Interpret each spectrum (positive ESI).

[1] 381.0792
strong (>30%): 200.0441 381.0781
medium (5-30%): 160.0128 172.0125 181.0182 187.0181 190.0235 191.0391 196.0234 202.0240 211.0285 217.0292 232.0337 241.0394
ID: Ion formula probably C15H18NaO10+. This scan alone may not settle the call. It comes off at 0.3 min.

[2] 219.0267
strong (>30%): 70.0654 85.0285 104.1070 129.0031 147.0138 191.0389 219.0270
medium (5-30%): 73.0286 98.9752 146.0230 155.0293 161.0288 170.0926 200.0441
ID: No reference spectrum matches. No formula scored well. Low-mass fragments fit 85.0285 C4H5O2+, 73.0286 C3H5O2+, 70.0654 C4H8N+. Often a marker: 70.0654 (proline immonium); isomers are possible. It comes off at 0.3 min.

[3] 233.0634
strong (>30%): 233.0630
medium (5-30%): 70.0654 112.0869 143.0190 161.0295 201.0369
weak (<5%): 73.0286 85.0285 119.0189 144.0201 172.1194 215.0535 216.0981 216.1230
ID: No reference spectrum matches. No formula scored well. Neutral losses: CH4O to 201.0369. Low-mass fragments fit 73.0286 C3H5O2+, 70.0654 C4H8N+. Often a marker: 70.0654 (proline immonium); isomers are possible. It comes off at 0.3 min.

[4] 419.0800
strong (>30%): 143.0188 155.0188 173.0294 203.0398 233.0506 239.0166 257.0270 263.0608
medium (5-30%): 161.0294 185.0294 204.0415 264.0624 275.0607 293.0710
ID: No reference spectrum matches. No formula scored well. Neutral losses: C6H10O5 to 257.0270, C6H12O6 to 239.0166. It comes off at 0.3 min.

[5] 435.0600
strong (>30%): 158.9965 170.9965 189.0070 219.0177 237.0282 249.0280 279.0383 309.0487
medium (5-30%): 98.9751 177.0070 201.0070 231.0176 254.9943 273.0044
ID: Reads as metal adduct ion. Confidence 0.52. It comes off at 0.3 min.

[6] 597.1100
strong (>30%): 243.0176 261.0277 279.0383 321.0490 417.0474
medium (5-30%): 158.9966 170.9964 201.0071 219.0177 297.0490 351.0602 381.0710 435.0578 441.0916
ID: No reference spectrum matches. No formula scored well. Neutral losses: C6H10O5 to 435.0578, C6H12O6 to 417.0474. It comes off at 0.3 min.

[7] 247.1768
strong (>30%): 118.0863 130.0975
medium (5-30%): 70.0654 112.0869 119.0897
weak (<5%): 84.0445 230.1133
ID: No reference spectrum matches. Tentative formulas, best first: C10H23N4O3+ (score 0.49, explains 83%). Low-mass fragments fit 118.0863 C5H12NO2+, 70.0654 C4H8N+. It comes off at 0.3 min.

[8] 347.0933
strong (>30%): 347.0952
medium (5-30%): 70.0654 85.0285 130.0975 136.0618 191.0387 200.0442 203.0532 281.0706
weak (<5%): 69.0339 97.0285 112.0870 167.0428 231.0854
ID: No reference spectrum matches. No formula scored well. Low-mass fragments fit 85.0285 C4H5O2+, 70.0654 C4H8N+. Often a marker: 70.0654 (proline immonium); isomers are possible. It comes off at 0.3 min.

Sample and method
Organism or sample type: Homo sapiens
Instrument: Q Exactive
Study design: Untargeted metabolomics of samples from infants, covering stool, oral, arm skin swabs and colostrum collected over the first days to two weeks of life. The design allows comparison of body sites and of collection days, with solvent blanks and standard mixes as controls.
Sample metadata: method: C18 reverse phase, positive ESI, Q Exactive; time: day 2; extract: ethanol-water (9:1); material: oral cavity swab
Repository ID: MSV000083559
